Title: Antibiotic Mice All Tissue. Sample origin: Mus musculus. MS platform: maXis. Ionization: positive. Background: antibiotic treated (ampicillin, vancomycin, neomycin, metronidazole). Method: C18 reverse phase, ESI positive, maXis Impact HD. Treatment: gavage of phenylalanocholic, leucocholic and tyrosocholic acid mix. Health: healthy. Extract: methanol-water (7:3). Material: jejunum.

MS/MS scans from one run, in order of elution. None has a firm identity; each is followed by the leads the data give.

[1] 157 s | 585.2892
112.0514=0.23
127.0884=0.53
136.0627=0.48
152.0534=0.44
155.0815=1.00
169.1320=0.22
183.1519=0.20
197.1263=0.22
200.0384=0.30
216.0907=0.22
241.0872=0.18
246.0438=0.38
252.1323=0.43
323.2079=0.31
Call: Tentative composition C25H41N6O10+. This scan alone may not settle the call. Estimated probability 0.68.
Candidates for C25H40N6O10 [M+H]+, with the chance of each: CC(C)C(NC(=O)C1CCCN1C(=O)C1CCCN1C(=O)CN)C(=O)NC(CO)C(=O)NC(CCC(=O)O)C(=O)O (in silico) (0.12) | something else (0.88)
Peak formulas, by exact mass: m/z 155.0815 C7H11N2O2+ | m/z 136.0627 C5H6N5+ | m/z 127.0884 C6H11N2O+ | m/z 112.0514 C4H6N3O+

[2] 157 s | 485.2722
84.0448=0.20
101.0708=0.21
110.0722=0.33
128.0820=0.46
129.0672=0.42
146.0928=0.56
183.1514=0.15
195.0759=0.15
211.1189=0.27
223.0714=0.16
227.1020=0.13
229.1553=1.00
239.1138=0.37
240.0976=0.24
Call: Tentative composition C21H37N6O7+. Another ion of the same compound would help confirm this. Estimated probability 0.57.
Peak formulas, by exact mass: m/z 240.0976 C10H14N3O4+ | m/z 229.1553 C11H21N2O3+ | m/z 195.0759 C9H11N2O3+ | m/z 146.0928 C5H12N3O2+ | m/z 129.0672 C5H9N2O2+ | m/z 128.0820 C5H10N3O+ | m/z 110.0722 C5H8N3+ | m/z 101.0708 C4H9N2O+ | m/z 84.0448 C4H6NO+

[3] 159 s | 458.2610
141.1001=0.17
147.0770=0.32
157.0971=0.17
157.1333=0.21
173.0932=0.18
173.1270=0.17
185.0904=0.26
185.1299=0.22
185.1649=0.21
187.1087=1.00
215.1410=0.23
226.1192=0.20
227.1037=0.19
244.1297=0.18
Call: C20H36N5O7+; most likely C20H35N5O7 as [M+H]+. No structure assigned. This scan alone may not settle the call. Estimated probability 0.86.
Candidates for C20H35N5O7 [M+H]+, with the chance of each: CC(C)CC(NC(=O)C(C)N)C(=O)NC(C)C(=O)N1CCCC1C(=O)NC(CO)C(=O)O (in silico) (0.10) | CCC(C)C(NC(=O)C(C)N)C(=O)NC(C)C(=O)N1CCCC1C(=O)NC(CO)C(=O)O (in silico) (0.04) | something else (0.86)
Peak formulas, by exact mass: m/z 244.1297 C10H18N3O4+ | m/z 227.1037 C10H15N2O4+ | m/z 226.1192 C10H16N3O3+ | m/z 187.1087 C8H15N2O3+ | m/z 185.1649 C10H21N2O+ | m/z 185.1299 C9H17N2O2+ | m/z 173.0932 C7H13N2O3+ | m/z 157.1333 C8H17N2O+ | m/z 157.0971 C7H13N2O2+ | m/z 147.0770 C5H11N2O3+

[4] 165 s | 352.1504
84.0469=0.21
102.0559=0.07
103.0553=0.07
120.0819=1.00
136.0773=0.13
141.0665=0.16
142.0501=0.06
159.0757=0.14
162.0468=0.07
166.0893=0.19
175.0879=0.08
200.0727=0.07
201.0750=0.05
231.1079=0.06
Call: [M+H]+ of C16H21N3O6; a weak lead is Glu-Phe-Gly, NC(CCC(=O)O)C(=O)NC(Cc1ccccc1)C(=O)NCC(=O)O or something close to it. Estimated probability 0.50.
Candidates for C16H21N3O6 [M+H]+, with the chance of each: Glu-Gly-Phe, NC(CCC(=O)O)C(=O)NCC(=O)NC(Cc1ccccc1)C(=O)O (0.21) | Gly-Glu-Phe, NCC(=O)NC(CCC(=O)O)C(=O)NC(Cc1ccccc1)C(=O)O (0.12) | Glu-Phe-Gly, NC(CCC(=O)O)C(=O)NC(Cc1ccccc1)C(=O)NCC(=O)O (0.06) | Phe-Gly-Glu, NC(Cc1ccccc1)C(=O)NCC(=O)NC(CCC(=O)O)C(=O)O (0.04) | something else (0.57)
Peak formulas, by exact mass: m/z 201.0750 C9H13O5+ | m/z 200.0727 C12H10NO2+ | m/z 175.0879 C10H11N2O+ | m/z 159.0757 C6H11N2O3+ | m/z 142.0501 C6H8NO3+ | m/z 141.0665 C6H9N2O2+ | m/z 136.0773 C8H10NO+ | m/z 120.0819 C8H10N+ | m/z 103.0553 C8H7+ | m/z 102.0559 C4H8NO2+

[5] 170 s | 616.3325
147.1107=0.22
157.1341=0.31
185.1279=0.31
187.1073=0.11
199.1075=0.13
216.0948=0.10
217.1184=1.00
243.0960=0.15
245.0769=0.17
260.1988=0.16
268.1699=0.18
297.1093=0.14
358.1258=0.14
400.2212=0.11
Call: Tentative composition C26H46N7O10+. Estimated probability 0.72.
Candidates for C26H45N7O10 [M+H]+, with the chance of each: CC(C)CC(NC(=O)C(C)N)C(=O)NC(C(=O)NC(CC(N)=O)C(=O)N1CCCC1C(=O)NC(C(=O)O)C(C)O)C(C)O (in silico) (0.11) | something else (0.89)
Peak formulas, by exact mass: m/z 358.1258 C14H20N3O8+ | m/z 199.1075 C9H15N2O3+ | m/z 187.1073 C8H15N2O3+ | m/z 185.1279 C9H17N2O2+ | m/z 157.1341 C8H17N2O+

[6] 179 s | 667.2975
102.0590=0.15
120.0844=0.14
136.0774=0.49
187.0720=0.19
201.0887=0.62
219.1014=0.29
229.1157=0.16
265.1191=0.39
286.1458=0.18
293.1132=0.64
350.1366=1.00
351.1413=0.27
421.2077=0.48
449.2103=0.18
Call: C29H43N6O12+; most likely C29H42N6O12 as [M+H]+. No structure assigned. Estimated probability 0.86.
Candidates for C29H42N6O12 [M+H]+, with the chance of each: CC(NC(=O)C(CCC(=O)O)NC(=O)C(NC(=O)CNC(=O)C(CCC(=O)O)NC(=O)C(N)Cc1ccc(O)cc1)C(C)C)C(=O)O (in silico) (0.18) | something else (0.82)
Peak formulas, by exact mass: m/z 286.1458 C17H20NO3+ | m/z 136.0774 C8H10NO+

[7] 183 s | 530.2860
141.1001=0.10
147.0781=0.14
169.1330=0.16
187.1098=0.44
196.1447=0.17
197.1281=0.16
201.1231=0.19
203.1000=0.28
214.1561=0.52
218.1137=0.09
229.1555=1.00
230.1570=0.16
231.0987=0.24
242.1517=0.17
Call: C23H40N5O9+; most likely C23H39N5O9 as [M+H]+. No structure assigned. This scan alone may not settle the call. Estimated probability 0.81.
Peak formulas, by exact mass: m/z 231.0987 C9H15N2O5+ | m/z 229.1555 C11H21N2O3+ | m/z 218.1137 C8H16N3O4+ | m/z 214.1561 C10H20N3O2+ | m/z 201.1231 C9H17N2O3+ | m/z 197.1281 C10H17N2O2+ | m/z 196.1447 C10H18N3O+ | m/z 169.1330 C9H17N2O+ | m/z 147.0781 C5H11N2O3+

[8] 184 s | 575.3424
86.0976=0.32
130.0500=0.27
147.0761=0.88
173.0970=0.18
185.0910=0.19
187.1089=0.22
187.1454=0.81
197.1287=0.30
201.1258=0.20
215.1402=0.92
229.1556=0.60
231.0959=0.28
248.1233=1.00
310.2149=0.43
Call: Tentative composition C25H47N6O9+. This scan alone may not settle the call. Estimated probability 0.69.
Peak formulas, by exact mass: m/z 248.1233 C9H18N3O5+ | m/z 229.1556 C11H21N2O3+ | m/z 215.1402 C10H19N2O3+ | m/z 197.1287 C10H17N2O2+ | m/z 187.1454 C9H19N2O2+ | m/z 187.1089 C8H15N2O3+ | m/z 185.0910 C8H13N2O3+ | m/z 173.0970 C12H13O+ | m/z 147.0761 C5H11N2O3+ | m/z 130.0500 C5H8NO3+ | m/z 86.0976 C5H12N+

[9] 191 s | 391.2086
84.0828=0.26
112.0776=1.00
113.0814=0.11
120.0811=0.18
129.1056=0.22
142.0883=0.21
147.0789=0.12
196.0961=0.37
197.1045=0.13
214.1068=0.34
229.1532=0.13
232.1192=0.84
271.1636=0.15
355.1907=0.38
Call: C17H31N2O8+; most likely C17H30N2O8 as [M+H]+. No structure assigned. This scan alone may not settle the call. Estimated probability 0.85.
Peak formulas, by exact mass: m/z 271.1636 C13H23N2O4+ | m/z 232.1192 C10H18NO5+ | m/z 229.1532 C11H21N2O3+ | m/z 214.1068 C10H16NO4+ | m/z 196.0961 C10H14NO3+ | m/z 147.0789 C10H11O+ | m/z 120.0811 C8H10N+ | m/z 112.0776 C6H10NO+

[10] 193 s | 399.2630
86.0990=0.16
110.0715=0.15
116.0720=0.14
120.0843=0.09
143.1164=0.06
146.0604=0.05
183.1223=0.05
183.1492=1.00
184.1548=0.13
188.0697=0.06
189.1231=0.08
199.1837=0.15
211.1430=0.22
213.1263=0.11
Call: C19H35N4O5+; most likely C19H34N4O5 as [M+H]+. No structure assigned. Estimated probability 0.85.
Peak formulas, by exact mass: m/z 213.1263 C15H17O+ | m/z 211.1430 C11H19N2O2+ | m/z 189.1231 C8H17N2O3+ | m/z 188.0697 C11H10NO2+ | m/z 183.1492 C10H19N2O+ | m/z 183.1223 C8H15N4O+ | m/z 146.0604 C9H8NO+ | m/z 143.1164 C7H15N2O+ | m/z 116.0720 C5H10NO2+ | m/z 110.0715 C5H8N3+

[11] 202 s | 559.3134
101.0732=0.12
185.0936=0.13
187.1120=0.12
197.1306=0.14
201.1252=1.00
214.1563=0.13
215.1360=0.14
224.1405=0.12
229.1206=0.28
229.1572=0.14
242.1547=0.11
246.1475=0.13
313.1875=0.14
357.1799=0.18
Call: C24H43N6O9+; most likely C24H42N6O9 as [M+H]+. No structure assigned. This scan alone may not settle the call. Estimated probability 0.76.
Candidates for C24H42N6O9 [M+H]+, with the chance of each: CC(C)CC(NC(=O)C(N)CC(N)=O)C(=O)NC(CC(=O)O)C(=O)NC(C(=O)NC(C(=O)O)C(C)C)C(C)C (in silico) (0.10) | something else (0.90)
Peak formulas, by exact mass: m/z 357.1799 C15H25N4O6+ | m/z 242.1547 C16H20NO+ | m/z 224.1405 C11H18N3O2+ | m/z 187.1120 C13H15O+ | m/z 185.0936 C8H13N2O3+

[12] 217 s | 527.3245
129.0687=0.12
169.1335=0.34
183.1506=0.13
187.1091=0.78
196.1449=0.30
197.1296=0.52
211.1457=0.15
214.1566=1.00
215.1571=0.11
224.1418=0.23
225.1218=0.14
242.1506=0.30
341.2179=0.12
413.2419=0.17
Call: Tentative composition C24H43N6O7+. This scan alone may not settle the call. Estimated probability 0.54.
Peak formulas, by exact mass: m/z 242.1506 C11H20N3O3+ | m/z 197.1296 C10H17N2O2+ | m/z 196.1449 C10H18N3O+ | m/z 187.1091 C8H15N2O3+ | m/z 183.1506 C10H19N2O+ | m/z 169.1335 C9H17N2O+ | m/z 129.0687 C10H9+

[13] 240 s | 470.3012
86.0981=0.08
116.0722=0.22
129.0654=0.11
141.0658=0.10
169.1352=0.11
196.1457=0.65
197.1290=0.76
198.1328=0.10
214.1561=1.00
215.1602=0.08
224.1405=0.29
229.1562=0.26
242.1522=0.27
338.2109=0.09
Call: Tentative composition C22H40N5O6+. Estimated probability 0.69.
Candidates for C22H39N5O6 [M+H]+, with the chance of each: Gln-Leu-Leu-Pro, CC(C)CC(NC(=O)C(N)CCC(N)=O)C(=O)NC(CC(C)C)C(=O)N1CCCC1C(=O)O (0.17) | something else (0.83)
Peak formulas, by exact mass: m/z 224.1405 C11H18N3O2+ | m/z 214.1561 C10H20N3O2+ | m/z 197.1290 C10H17N2O2+ | m/z 169.1352 C9H17N2O+ | m/z 141.0658 C6H9N2O2+ | m/z 129.0654 C5H9N2O2+ | m/z 116.0722 C5H10NO2+ | m/z 86.0981 C5H12N+

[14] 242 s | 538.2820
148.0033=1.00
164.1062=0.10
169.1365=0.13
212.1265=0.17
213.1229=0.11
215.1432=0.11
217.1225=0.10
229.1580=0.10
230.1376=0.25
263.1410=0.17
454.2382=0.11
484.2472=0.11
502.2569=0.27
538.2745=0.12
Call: [M+Na]+ of C26H45NO7S; a weak lead is Taurocholic acid, CC(CCC(=O)NCCS(=O)(=O)O)C1CCC2C3C(O)CC4CC(O)CCC4(C)C3CC(O)C12C or something close to it. This scan alone may not settle the call. Estimated probability 0.68.
Candidates for C26H45NO7S [M+Na]+, with the chance of each: taurohyocholic acid, CC(CCC(=O)NCCS(=O)(=O)O)C1CCC2C3C(O)C(O)C4CC(O)CCC4(C)C3CCC12C (0.06) | CC(CCC(=O)NCCS(=O)(=O)O)C1CCC2C3(O)CCC4CC(O)CCC4(C)C3CC(O)C12C (0.05) | CC(CCC(=O)NCCS(=O)(=O)O)C1CCC2C3CC(O)C4CC(O)CCC4(C)C3CC(O)C12C (0.04) | Taurocholic acid, CC(CCC(=O)NCCS(=O)(=O)O)C1CCC2C3C(O)CC4CC(O)CCC4(C)C3CC(O)C12C (0.03) | something else (0.82)
Peak formulas, by exact mass: m/z 538.2745 C26H45NNaO7S+ (precursor) | m/z 217.1225 C14H17O2+ | m/z 215.1432 C15H19O+ | m/z 213.1229 C13H18NaO+

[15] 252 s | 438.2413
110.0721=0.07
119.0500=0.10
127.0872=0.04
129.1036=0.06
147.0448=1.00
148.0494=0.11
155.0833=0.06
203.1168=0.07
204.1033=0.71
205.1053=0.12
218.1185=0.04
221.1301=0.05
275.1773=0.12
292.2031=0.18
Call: [M+H]+ of C25H31N3O4; best candidate, uncertain: Dicoumaroyl Spermidine, O=C(C=Cc1ccc(O)cc1)NCCCCNCCCNC(=O)C=Cc1ccc(O)cc1. Estimated probability 0.50.
Candidates for C25H31N3O4 [M+H]+, with the chance of each: Dicoumaroyl Spermidine, O=C(C=Cc1ccc(O)cc1)NCCCCNCCCNC(=O)C=Cc1ccc(O)cc1 (0.50) | O=C1CC(c2ccc(O)cc2)NCCCN(C(=O)C=Cc2ccc(O)cc2)CCCCN1 (0.09) | O=C1CC(c2ccc(O)cc2)NCCCCN(C(=O)C=Cc2ccc(O)cc2)CCCN1 (in silico) (0.03) | something else (0.38)
Peak formulas, by exact mass: m/z 218.1185 C13H16NO2+ | m/z 204.1033 C12H14NO2+ | m/z 203.1168 C12H15N2O+ | m/z 155.0833 C7H11N2O2+ | m/z 147.0448 C9H7O2+ | m/z 129.1036 C6H13N2O+ | m/z 127.0872 C6H11N2O+ | m/z 119.0500 C8H7O+ | m/z 110.0721 C5H8N3+

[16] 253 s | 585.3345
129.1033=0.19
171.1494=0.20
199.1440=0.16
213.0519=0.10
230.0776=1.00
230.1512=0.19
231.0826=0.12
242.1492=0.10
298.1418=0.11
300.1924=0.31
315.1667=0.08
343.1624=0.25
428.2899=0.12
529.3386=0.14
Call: Tentative composition C25H45N8O8+. This spectrum alone may not be enough to confirm it. Estimated probability 0.50.
Peak formulas, by exact mass: m/z 529.3386 C24H45N6O7+ | m/z 343.1624 C14H23N4O6+ | m/z 242.1492 C11H20N3O3+ | m/z 199.1440 C10H19N2O2+ | m/z 171.1494 C9H19N2O+ | m/z 129.1033 C6H13N2O+

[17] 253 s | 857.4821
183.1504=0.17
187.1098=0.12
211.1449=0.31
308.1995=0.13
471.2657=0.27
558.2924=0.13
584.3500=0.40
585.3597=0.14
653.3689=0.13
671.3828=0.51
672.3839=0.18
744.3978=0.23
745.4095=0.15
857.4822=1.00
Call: Tentative composition C42H65N8O11+. Estimated probability 0.69.
Peak formulas, by exact mass: m/z 857.4822 C42H65N8O11+ (precursor) | m/z 211.1449 C11H19N2O2+ | m/z 183.1504 C10H19N2O+

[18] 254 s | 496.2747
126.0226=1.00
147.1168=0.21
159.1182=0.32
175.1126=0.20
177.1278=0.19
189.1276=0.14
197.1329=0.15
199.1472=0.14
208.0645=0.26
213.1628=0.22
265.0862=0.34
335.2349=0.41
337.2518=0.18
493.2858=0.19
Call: C26H42NO6S+; most likely C26H41NO6S as [M+H]+. No structure assigned. Likely class: Steroids and steroid derivatives. Estimated probability 0.77.
Peak formulas, by exact mass: m/z 335.2349 C24H31O+ | m/z 213.1628 C16H21+ | m/z 208.0645 C7H14NO4S+ | m/z 199.1472 C15H19+ | m/z 197.1329 C15H17+ | m/z 189.1276 C13H17O+ | m/z 177.1278 C12H17O+ | m/z 175.1126 C12H15O+ | m/z 159.1182 C12H15+ | m/z 147.1168 C11H15+ | m/z 126.0226 C2H8NO3S+

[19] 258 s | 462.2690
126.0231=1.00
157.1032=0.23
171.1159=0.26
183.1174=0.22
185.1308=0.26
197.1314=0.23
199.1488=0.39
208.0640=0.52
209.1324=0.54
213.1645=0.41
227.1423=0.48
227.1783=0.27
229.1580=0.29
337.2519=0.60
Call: Tentative composition C26H40NO4S+. Estimated probability 0.64.
Peak formulas, by exact mass: m/z 229.1580 C16H21O+ | m/z 227.1783 C17H23+ | m/z 227.1423 C16H19O+ | m/z 213.1645 C16H21+ | m/z 209.1324 C16H17+ | m/z 208.0640 C7H14NO4S+ | m/z 199.1488 C15H19+ | m/z 197.1314 C15H17+ | m/z 185.1308 C14H17+ | m/z 183.1174 C14H15+ | m/z 171.1159 C13H15+ | m/z 157.1032 C9H17S+ | m/z 126.0231 C2H8NO3S+

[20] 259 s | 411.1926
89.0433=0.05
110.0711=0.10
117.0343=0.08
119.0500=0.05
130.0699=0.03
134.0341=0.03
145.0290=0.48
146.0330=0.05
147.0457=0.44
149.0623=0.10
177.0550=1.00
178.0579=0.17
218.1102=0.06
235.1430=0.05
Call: [M+H]+ of C23H26N2O5; best candidate, uncertain: COc1cc(C=CC(=O)NCCCCNC(=O)C=Cc2ccc(O)cc2)ccc1O. This scan alone may not settle the call. Estimated probability 0.61.
Candidates for C23H26N2O5 [M+H]+, with the chance of each: COc1cc(C=CC(=O)NCCCCNC(=O)C=Cc2ccc(O)cc2)ccc1O (0.61) | something else (0.39)
Peak formulas, by exact mass: m/z 235.1430 C13H19N2O2+ | m/z 177.0550 C10H9O3+ | m/z 147.0457 C9H7O2+ | m/z 145.0290 C9H5O2+ | m/z 119.0500 C8H7O+ | m/z 117.0343 C8H5O+

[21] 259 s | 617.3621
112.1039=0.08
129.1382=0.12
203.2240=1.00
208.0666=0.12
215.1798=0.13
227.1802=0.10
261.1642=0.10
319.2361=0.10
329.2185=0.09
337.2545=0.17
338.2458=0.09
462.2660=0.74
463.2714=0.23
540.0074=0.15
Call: C31H49N6O7+; most likely C31H48N6O7 as [M+H]+. No structure assigned. This scan alone may not settle the call. Estimated probability 0.83.
Peak formulas, by exact mass: m/z 227.1802 C17H23+ | m/z 215.1798 C16H23+ | m/z 203.2240 C10H27N4+ | m/z 129.1382 C7H17N2+

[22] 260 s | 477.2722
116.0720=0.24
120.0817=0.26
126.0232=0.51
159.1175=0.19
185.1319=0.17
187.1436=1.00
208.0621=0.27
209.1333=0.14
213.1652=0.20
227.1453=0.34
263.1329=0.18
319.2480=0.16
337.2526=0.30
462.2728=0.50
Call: C24H37N4O6+; most likely C24H36N4O6 as [M+H]+. No structure assigned. This scan alone may not settle the call. Estimated probability 0.80.
Candidates for C24H36N4O6 [M+H]+, with the chance of each: CC(C)CC(NC(=O)C(N)C(C)O)C(=O)NC(Cc1ccccc1)C(=O)N1CCCC1C(=O)O (in silico) (0.05) | CCC(C)C(NC(=O)C(N)C(C)O)C(=O)NC(Cc1ccccc1)C(=O)N1CCCC1C(=O)O (in silico) (0.05) | something else (0.90)
Peak formulas, by exact mass: m/z 263.1329 C9H19N4O5+ | m/z 227.1453 C16H19O+ | m/z 213.1652 C16H21+ | m/z 209.1333 C16H17+ | m/z 208.0621 C10H10NO4+ | m/z 187.1436 C9H19N2O2+ | m/z 185.1319 C14H17+ | m/z 159.1175 C12H15+ | m/z 120.0817 C8H10N+ | m/z 116.0720 C5H10NO2+

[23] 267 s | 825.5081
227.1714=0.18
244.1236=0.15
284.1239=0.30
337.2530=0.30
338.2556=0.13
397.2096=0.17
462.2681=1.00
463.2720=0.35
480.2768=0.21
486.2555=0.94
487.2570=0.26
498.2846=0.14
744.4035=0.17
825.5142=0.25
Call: Tentative composition C39H69N8O11+. This scan alone may not settle the call. Estimated probability 0.67.
Peak formulas, by exact mass: m/z 825.5142 C39H69N8O11+ (precursor) | m/z 244.1236 C5H18N5O6+ | m/z 227.1714 C8H19N8+

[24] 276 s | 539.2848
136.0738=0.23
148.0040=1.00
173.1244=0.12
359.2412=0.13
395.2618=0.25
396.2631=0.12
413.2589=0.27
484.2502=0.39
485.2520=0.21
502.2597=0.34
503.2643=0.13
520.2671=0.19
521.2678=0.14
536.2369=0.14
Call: [M+Na]+ of C26H45NO7S; a weak lead is Taurocholic acid, CC(CCC(=O)NCCS(=O)(=O)O)C1CCC2C3C(O)CC4CC(O)CCC4(C)C3CC(O)C12C or something close to it. What was isolated is the M+1 isotope of that ion. Estimated probability 0.64.

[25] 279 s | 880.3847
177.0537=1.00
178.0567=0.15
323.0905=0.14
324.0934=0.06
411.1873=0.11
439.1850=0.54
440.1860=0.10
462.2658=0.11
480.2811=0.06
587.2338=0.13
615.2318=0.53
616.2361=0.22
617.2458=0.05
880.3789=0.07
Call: Tentative composition C48H55N4O12+. What was isolated is the M+1 isotope of that ion. Estimated probability 0.51.

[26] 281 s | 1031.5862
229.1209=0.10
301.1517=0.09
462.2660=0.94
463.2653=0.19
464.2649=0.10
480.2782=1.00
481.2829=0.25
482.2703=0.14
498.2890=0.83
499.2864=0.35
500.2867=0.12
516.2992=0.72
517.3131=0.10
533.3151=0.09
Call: Tentative composition C52H91N2O14S2+. Estimated probability 0.84.

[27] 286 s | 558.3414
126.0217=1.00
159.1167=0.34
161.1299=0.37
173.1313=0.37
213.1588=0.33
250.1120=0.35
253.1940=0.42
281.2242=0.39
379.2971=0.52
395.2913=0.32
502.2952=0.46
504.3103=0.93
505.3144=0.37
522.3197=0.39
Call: [M+H]+ of C29H51NO7S; a weak lead is CC(CCCC(C)C1CCC2C3C(O)CC4CC(O)CCC4(C)C3CC(O)C12C)C(=O)NCCS(=O)(=O)O or something close to it. Estimated probability 0.52.
Candidates for C29H51NO7S [M+H]+, with the chance of each: CC(CCCC(C)C1CCC2C3C(O)CC4CC(O)CCC4(C)C3CC(O)C12C)C(=O)NCCS(=O)(=O)O (0.44) | something else (0.56)
Peak formulas, by exact mass: m/z 522.3197 C29H48NO5S+ | m/z 504.3103 C29H46NO4S+ | m/z 395.2913 C27H39O2+ | m/z 379.2971 C27H39O+ | m/z 281.2242 C21H29+ | m/z 253.1940 C19H25+ | m/z 250.1120 C10H20NO4S+ | m/z 173.1313 C13H17+ | m/z 159.1167 C12H15+ | m/z 126.0217 C2H8NO3S+

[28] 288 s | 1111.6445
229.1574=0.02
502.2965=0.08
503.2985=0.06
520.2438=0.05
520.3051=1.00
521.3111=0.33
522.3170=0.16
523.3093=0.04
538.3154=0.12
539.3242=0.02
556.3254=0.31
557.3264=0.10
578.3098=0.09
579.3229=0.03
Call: Tentative composition C58H99N2O14S2+. Another ion of the same compound would help confirm this. Some main peaks are unassigned, so the spectrum may be mixed.

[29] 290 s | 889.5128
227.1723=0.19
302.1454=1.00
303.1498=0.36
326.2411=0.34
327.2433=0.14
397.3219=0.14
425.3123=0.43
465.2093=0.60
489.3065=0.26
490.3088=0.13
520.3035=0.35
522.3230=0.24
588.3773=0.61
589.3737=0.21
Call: [M+H]+ of C47H68N8O9; a weak lead is CC(C)CC(N)C(=O)NC(CC(C)C)C(=O)NC(C(=O)NC(C(=O)NC(Cc1ccc(O)cc1)C(=O)N1CCCC1C(=O)NC(Cc1c[nH]c2ccccc12)C(=O)O)C(C)C)C(C)C or something close to it. Estimated probability 0.63.
Candidates for C47H68N8O9 [M+H]+, with the chance of each: CC(C)CC(N)C(=O)NC(CC(C)C)C(=O)NC(C(=O)NC(C(=O)NC(Cc1ccc(O)cc1)C(=O)N1CCCC1C(=O)NC(Cc1c[nH]c2ccccc12)C(=O)O)C(C)C)C(C)C (0.63) | something else (0.37)
Peak formulas, by exact mass: m/z 227.1723 C8H19N8+
